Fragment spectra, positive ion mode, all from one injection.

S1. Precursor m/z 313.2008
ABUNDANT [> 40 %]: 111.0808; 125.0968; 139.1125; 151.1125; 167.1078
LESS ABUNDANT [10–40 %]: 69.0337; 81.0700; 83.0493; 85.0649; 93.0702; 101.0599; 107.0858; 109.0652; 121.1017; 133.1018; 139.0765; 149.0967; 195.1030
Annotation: Tentative composition C17H29O5+. This spectrum alone may not be enough to confirm it. Confidence 0.71. RT 6.5 min.
Peak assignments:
- 69.0337 C4H5O+
- 81.0700 C6H9+
- 83.0493 C5H7O+
- 85.0649 C5H9O+
- 93.0702 C7H9+
- 101.0599 C5H9O2+
- 107.0858 C8H11+
- 109.0652 C7H9O+
- 111.0808 C7H11O+
- 121.1017 C9H13+ (C8H16O5 lost)
- 125.0968 C8H13O+ (C9H16O4 lost)
- 133.1018 C10H13+ (C7H16O5 lost)
- 149.0967 C10H13O+ (C7H16O4 lost)

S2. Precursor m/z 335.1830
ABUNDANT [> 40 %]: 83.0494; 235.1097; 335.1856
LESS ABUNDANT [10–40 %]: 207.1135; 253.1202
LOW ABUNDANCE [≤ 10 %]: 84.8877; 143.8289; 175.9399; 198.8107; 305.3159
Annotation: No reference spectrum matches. Ranked ion formulas (unconfirmed): C17H28NaO5+ 0.16. Small ions: 83.0494 C5H7O+. RT 6.5 min.

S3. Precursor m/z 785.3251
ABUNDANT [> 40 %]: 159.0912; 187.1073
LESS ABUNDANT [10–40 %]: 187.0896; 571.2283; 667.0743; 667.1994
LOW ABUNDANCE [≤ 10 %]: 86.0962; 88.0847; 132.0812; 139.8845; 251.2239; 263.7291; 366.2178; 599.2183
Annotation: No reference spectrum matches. No formula scored well. Small ions: 159.0912 C10H11N2+, 132.0812 C9H10N+, 86.0962 C5H12N+. Often a marker: 159.0912 (tryptophan immonium); isomers are possible. RT 5.8 min.

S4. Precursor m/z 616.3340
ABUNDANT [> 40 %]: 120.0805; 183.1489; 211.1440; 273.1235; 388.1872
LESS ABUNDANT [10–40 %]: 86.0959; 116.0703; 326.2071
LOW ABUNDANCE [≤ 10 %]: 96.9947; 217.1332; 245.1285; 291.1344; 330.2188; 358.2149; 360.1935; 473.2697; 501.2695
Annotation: Tentative composition C31H46N5O8+. Confidence 0.77. RT 5.9 min.
Peak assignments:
- 86.0959 C5H12N+
- 116.0703 C5H10NO2+
- 120.0805 C8H10N+
- 183.1489 C10H19N2O+
- 211.1440 C11H19N2O2+
- 217.1332 C13H17N2O+
- 245.1285 C14H17N2O2+
- 273.1235 C15H17N2O3+
- 291.1344 C15H19N2O4+
- 326.2071 C16H28N3O4+
- 501.2695 C26H37N4O6+ (C5H9NO2 lost)

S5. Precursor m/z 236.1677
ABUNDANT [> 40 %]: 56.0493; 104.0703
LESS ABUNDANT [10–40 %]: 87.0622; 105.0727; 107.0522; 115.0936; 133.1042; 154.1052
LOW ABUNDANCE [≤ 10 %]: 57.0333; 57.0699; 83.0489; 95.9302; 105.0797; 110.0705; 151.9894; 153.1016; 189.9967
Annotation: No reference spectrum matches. Ranked ion formulas (unconfirmed): C11H26NO2S+ 0.61. Top candidate: [M+H]+ of C11H25NO2S. If C11H26NO2S+: peaks explained: 133.1042 C7H17S+, 107.0522 C4H11OS+, 104.0703 C4H10NO2+, 83.0489 C5H7O+, 57.0699 C4H9+, 57.0333 C3H5O+, 56.0493 C3H6N+. RT 5.3 min.

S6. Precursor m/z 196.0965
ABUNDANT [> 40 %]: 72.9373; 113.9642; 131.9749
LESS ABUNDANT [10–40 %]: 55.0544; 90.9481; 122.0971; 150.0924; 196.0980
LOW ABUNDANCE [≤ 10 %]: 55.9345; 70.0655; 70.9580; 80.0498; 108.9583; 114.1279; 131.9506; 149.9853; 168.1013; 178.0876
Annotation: Tentative composition C10H14NO3+. This spectrum alone may not be enough to confirm it. Much of the strong signal is not assigned to this ion. RT 6.4 min.

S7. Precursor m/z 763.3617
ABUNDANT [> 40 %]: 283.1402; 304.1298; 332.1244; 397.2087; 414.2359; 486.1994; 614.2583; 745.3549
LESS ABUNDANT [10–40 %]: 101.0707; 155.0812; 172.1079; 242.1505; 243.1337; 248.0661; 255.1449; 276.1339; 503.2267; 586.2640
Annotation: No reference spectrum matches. No formula scored well. Small ions: 172.1079 C7H14N3O2+, 155.0812 C7H11N2O2+, 101.0707 C4H9N2O+. RT 6.3 min.

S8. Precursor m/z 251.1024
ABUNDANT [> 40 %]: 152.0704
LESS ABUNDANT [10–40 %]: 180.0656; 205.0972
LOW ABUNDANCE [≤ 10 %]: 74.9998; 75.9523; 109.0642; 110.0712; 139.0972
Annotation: [M+H]+ of C12H14N2O4; best candidate, uncertain: CC(NC(=O)c1cc2c(cn1)OCCC2)C(=O)O. Confidence 0.63. RT 5.4 min.
Peak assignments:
- 109.0642 C7H9O+ (C5H6N2O3 lost)
- 152.0704 C8H10NO2+ (C4H5NO2 lost)
- 180.0656 C9H10NO3+ (C3H5NO lost)
- 205.0972 C11H13N2O2+ (CH2O2 lost)
Possible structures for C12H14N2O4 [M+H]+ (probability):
- CC(NC(=O)c1cc2c(cn1)OCCC2)C(=O)O, p=0.63
- other, p=0.37

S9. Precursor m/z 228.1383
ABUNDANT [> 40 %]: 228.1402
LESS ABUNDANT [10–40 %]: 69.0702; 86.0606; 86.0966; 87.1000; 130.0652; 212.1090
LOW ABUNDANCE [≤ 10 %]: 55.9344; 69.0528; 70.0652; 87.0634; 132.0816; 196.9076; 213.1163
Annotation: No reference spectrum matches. No formula scored well. Small ions: 130.0652 C9H8N+, 70.0652 C4H8N+, 69.0702 C5H9+. Often a marker: 130.0652 (indole methylene), 70.0652 (proline immonium); isomers are possible. RT 5.1 min.

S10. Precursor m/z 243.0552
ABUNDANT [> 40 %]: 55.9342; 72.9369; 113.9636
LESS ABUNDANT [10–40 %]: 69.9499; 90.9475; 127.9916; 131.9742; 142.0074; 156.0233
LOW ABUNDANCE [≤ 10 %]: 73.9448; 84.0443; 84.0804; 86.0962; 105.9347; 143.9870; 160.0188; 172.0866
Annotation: Probably not a sample metabolite as such: iron adduct ion, FeC9H17NO3+. Confidence 0.51. RT 7.1 min.

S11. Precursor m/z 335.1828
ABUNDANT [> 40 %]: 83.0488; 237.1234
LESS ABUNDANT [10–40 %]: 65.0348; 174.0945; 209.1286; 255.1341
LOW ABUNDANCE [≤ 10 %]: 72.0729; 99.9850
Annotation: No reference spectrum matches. No formula scored well. Small ions: 83.0488 C5H7O+. RT 5.7 min.

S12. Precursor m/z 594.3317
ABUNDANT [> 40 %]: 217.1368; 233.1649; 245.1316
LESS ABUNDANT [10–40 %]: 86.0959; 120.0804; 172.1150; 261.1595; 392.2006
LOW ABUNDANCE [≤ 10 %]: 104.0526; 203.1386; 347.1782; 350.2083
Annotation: Ion C29H48N5O6S+, likely [M+H]+ of C29H47N5O6S; structure open. Confidence 0.72. RT 5.3 min.
Peak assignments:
- 86.0959 C5H12N+
- 104.0526 C4H10NS+
- 120.0804 C8H10N+
- 172.1150 C9H18NS+
- 203.1386 C9H19N2O3+
- 217.1368 C10H21N2OS+
- 233.1649 C14H21N2O+
- 261.1595 C15H21N2O2+
- 347.1782 C19H27N2O2S+
- 392.2006 C20H30N3O3S+

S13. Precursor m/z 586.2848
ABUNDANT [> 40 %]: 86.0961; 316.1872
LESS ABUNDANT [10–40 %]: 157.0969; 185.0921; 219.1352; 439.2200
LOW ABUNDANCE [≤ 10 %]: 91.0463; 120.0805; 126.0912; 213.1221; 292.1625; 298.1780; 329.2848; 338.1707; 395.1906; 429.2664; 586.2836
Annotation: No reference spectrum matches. No formula scored well. Small ions: 157.0969 C7H13N2O2+, 126.0912 C7H12NO+, 120.0805 C8H10N+, 86.0961 C5H12N+. Often a marker: 86.0961 (leucine or isoleucine immonium); isomers are possible. RT 5.2 min.

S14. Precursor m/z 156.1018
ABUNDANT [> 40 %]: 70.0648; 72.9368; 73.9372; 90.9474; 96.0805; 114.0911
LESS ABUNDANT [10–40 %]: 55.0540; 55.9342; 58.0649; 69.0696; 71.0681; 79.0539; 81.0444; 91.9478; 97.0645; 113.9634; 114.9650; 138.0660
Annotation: Ion C8H14NO2+, likely [M+H]+ of C8H13NO2; structure open. Much of the strong signal is not assigned to this ion. RT 6.7 min.

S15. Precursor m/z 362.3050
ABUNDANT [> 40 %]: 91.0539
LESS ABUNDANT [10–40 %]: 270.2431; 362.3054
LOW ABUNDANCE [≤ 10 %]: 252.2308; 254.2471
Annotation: Likely C[N+](C)(CCCCCCCCCCCCCC(=O)O)Cc1ccccc1 or a close isomer (C23H40NO2, [M]+). Confidence 0.80. RT 6.3 min.
Peak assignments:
- 91.0539 C7H7+
- 254.2471 C16H32NO+ (C7H8O lost)
- 270.2431 C16H32NO2+ (C7H8 lost)
- 362.3054 C23H40NO2+ precursor
Possible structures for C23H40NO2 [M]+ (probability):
- C[N+](C)(CCCCCCCCCCCCCC(=O)O)Cc1ccccc1, p=0.80
- other, p=0.20

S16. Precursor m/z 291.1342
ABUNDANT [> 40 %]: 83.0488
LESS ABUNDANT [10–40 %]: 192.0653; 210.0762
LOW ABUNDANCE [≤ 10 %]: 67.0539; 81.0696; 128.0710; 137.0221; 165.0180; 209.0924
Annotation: Tentative composition C15H19N2O4+. Confidence 0.61. RT 5.9 min.
Peak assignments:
- 67.0539 C5H7+
- 81.0696 C6H9+
- 83.0488 C5H7O+
- 128.0710 C6H10NO2+ (C9H9NO2 lost)
- 165.0180 C8H5O4+ (C7H14N2 lost)
- 192.0653 C10H10NO3+ (C5H9NO lost)
- 209.0924 C10H13N2O3+ (C5H6O lost)
- 210.0762 C10H12NO4+ (C5H7N lost)

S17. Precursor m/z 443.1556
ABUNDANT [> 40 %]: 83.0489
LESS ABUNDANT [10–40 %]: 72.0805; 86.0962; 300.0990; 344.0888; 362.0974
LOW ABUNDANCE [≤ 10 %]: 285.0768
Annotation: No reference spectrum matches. Ranked ion formulas (unconfirmed): C21H23N4O7+ 0.35. Small ions: 86.0962 C5H12N+, 83.0489 C5H7O+, 72.0805 C4H10N+. Often a marker: 86.0962 (leucine or isoleucine immonium); isomers are possible. RT 5.5 min.

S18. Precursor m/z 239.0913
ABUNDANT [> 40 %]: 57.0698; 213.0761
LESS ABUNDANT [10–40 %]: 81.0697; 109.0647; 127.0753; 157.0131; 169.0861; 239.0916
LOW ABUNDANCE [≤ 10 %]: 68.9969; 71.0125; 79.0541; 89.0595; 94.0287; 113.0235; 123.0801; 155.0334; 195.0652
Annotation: Ion C12H15O5+, likely [M+H]+ of C12H14O5; structure open. Confidence 0.89. RT 5.7 min.
Peak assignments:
- 57.0698 C4H9+ (C8H6O5 lost)
- 68.9969 C3HO2+ (C9H14O3 lost)
- 71.0125 C3H3O2+ (C9H12O3 lost)
- 79.0541 C6H7+ (C6H8O5 lost)
- 81.0697 C6H9+ (C6H6O5 lost)
- 89.0595 C4H9O2+ (C8H6O3 lost)
- 109.0647 C7H9O+ (C5H6O4 lost)
- 113.0235 C5H5O3+ (C7H10O2 lost)
- 123.0801 C8H11O+ (C4H4O4 lost)
- 127.0753 C7H11O2+ (C5H4O3 lost)
- 155.0334 C7H7O4+ (C5H8O lost)
- 157.0131 C6H5O5+ (C6H10 lost)
- 169.0861 C9H13O3+ (C3H2O2 lost)
- 195.0652 C10H11O4+ (C2H4O lost)
- 213.0761 C10H13O5+ (C2H2 lost)
- 239.0916 C12H15O5+ precursor

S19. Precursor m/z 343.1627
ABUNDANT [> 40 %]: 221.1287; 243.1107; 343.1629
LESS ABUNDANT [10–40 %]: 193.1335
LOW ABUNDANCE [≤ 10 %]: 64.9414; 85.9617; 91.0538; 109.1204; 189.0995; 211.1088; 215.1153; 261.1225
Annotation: Ion C17H24N2NaO4+, likely [M+Na]+ of C17H24N2O4; structure open. Confidence 0.86. RT 6.9 min.
Peak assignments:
- 91.0538 C7H7+
- 189.0995 C9H14N2NaO+ (C8H10O3 lost)
- 193.1335 C11H17N2O+ (C6H7NaO3 lost)
- 211.1088 C13H16NaO+ (C4H8N2O3 lost)
- 215.1153 C11H16N2NaO+ (C6H8O3 lost)
- 221.1287 C12H17N2O2+ (C5H7NaO2 lost)
- 243.1107 C12H16N2NaO2+ (C5H8O2 lost)
- 261.1225 C14H17N2O3+ (C3H7NaO lost)
- 343.1629 C17H24N2NaO4+ precursor
Possible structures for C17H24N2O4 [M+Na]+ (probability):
- CC(C)(C)OC(=O)N1CCN(Cc2ccc(C(=O)O)cc2)CC1, p=0.20
- COC(=O)c1ccc(N2CCN(C(=O)OC(C)(C)C)CC2)cc1, p=0.09
- CC(C)(C)OC(=O)N1CCN(Cc2cccc(C(=O)O)c2)CC1, p=0.05
- other, p=0.66

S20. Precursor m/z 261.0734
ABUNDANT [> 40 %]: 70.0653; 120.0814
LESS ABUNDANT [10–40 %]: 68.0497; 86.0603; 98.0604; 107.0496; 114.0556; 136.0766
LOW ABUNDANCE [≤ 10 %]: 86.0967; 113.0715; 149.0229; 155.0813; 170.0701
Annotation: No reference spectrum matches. No formula scored well. Small ions: 98.0604 C5H8NO+, 86.0967 C5H12N+, 86.0603 C4H8NO+, 70.0653 C4H8N+, 68.0497 C4H6N+. Often a marker: 70.0653 (proline immonium); isomers are possible. RT 6.2 min.

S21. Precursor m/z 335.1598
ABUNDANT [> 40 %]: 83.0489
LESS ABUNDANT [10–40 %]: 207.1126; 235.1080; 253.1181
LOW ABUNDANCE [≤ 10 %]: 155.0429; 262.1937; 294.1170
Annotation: Ion C17H23N2O5+, likely [M+H]+ of C17H22N2O5; structure open. Confidence 0.70. RT 6.4 min.
Peak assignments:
- 83.0489 C5H7O+
- 207.1126 C11H15N2O2+ (C6H8O3 lost)
- 235.1080 C12H15N2O3+ (C5H8O2 lost)
- 253.1181 C12H17N2O4+ (C5H6O lost)

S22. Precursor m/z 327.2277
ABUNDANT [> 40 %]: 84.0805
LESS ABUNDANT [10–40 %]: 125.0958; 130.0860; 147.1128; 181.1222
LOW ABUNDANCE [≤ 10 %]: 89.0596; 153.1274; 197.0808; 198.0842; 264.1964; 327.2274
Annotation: Ion C17H31N2O4+, likely [M+H]+ of C17H30N2O4; structure open. Class: Carboxylic acids and derivatives. Confidence 0.86. RT 5.4 min.
Peak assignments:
- 84.0805 C5H10N+
- 125.0958 C8H13O+
- 130.0860 C6H12NO2+ (C11H19NO2 lost)
- 147.1128 C6H15N2O2+ (C11H16O2 lost)
- 153.1274 C10H17O+ (C7H14N2O3 lost)
- 181.1222 C11H17O2+ (C6H14N2O2 lost)
- 197.0808 C10H13O4+ (C7H18N2 lost)
- 327.2274 C17H31N2O4+ precursor

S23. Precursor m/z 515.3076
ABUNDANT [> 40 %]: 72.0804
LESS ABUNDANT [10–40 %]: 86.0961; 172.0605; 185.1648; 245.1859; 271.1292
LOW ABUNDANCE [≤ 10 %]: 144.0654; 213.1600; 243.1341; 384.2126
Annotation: Ion C24H43N4O8+, likely [M+H]+ of C24H42N4O8; structure open. Class: Carboxylic acids and derivatives. Confidence 0.85. RT 5.7 min.
Peak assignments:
- 72.0804 C4H10N+
- 86.0961 C5H12N+
- 144.0654 C6H10NO3+
- 172.0605 C7H10NO4+
- 185.1648 C10H21N2O+
- 213.1600 C11H21N2O2+
- 243.1341 C11H19N2O4+
- 245.1859 C12H25N2O3+
- 271.1292 C12H19N2O5+
- 384.2126 C18H30N3O6+ (C6H13NO2 lost)
Possible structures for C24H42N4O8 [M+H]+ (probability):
- CCC(=O)NC(CC(=O)O)C(=O)NC(C(=O)NC(C(=O)NC(C(=O)O)C(C)CC)C(C)CC)C(C)C (in silico), p=0.10
- CCC(=O)NC(CC(=O)O)C(=O)NC(C(=O)NC(C(=O)NC(C(=O)O)C(C)CC)C(C)C)C(C)CC (in silico), p=0.03
- other, p=0.87

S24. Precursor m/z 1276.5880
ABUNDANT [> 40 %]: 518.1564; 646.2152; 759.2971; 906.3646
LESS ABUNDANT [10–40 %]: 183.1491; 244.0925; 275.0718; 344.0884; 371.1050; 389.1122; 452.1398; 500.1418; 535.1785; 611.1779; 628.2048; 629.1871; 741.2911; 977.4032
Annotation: Tentative composition C63H86N7O21+. Confidence 0.60. RT 5.7 min.
Peak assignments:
- 183.1491 C10H19N2O+
- 244.0925 C9H14N3O5+
- 275.0718 C6H15N2O10+
- 389.1122 C22H17N2O5+

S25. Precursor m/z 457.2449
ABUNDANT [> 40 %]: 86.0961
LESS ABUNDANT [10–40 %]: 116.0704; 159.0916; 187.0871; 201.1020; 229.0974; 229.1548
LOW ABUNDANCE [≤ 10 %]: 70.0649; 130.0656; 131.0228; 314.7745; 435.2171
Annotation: Ion C24H33N4O5+, likely [M+H]+ of C24H32N4O5; structure open. Class: Carboxylic acids and derivatives. This scan alone may not settle the call. Confidence 0.90. RT 6.2 min.
Peak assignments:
- 70.0649 C4H8N+
- 86.0961 C5H12N+
- 116.0704 C5H10NO2+
- 130.0656 C9H8N+
- 159.0916 C10H11N2+
- 187.0871 C11H11N2O+
- 201.1020 C12H13N2O+
- 229.0974 C13H13N2O2+
- 229.1548 C11H21N2O3+

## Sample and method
Organism or sample type: Amycolatopsis japonicum
Instrument: Orbitrap ID-X
Preparation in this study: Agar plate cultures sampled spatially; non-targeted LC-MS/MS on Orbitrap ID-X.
Setting: agar plate
Study: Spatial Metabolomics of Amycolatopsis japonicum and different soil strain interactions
